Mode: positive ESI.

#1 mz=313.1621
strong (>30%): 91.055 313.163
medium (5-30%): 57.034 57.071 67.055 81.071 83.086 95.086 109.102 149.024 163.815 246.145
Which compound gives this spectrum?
Ranked ion formulas (unconfirmed): C20H25OS+ (83% of fragment height); C14H26NaO6+ (87% of fragment height). If C20H25OS+: peaks explained: 109.102 C8H13+, 95.086 C7H11+, 91.055 C7H7+, 83.086 C6H11+, 81.071 C6H9+, 67.055 C5H7+, 57.071 C4H9+, 57.034 C3H5O+. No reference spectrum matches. Eluted at 2.4 min.

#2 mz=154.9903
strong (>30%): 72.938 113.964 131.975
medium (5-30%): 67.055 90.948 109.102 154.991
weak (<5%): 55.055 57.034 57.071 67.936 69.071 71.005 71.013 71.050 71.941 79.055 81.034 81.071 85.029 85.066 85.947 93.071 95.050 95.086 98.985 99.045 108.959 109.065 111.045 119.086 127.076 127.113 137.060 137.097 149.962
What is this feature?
Likely inorganic or metal-containing ion. Eluted at 2.4 min.

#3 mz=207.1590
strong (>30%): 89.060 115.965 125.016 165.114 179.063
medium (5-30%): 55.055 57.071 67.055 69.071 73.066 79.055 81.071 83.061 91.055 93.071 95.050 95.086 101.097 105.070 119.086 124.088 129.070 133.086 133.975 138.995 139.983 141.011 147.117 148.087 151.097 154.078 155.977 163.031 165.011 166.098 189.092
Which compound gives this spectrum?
Ion formula C10H23O4+; adduct and structure open. Much of the strong signal is not assigned to this ion. Eluted at 2.5 min.

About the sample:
Mass spectrometer: Q Exactive Plus
Run details: run type: blank; method: C8 reverse phase, positive polarity, ddMS2, Q Exactive Plus
Dataset: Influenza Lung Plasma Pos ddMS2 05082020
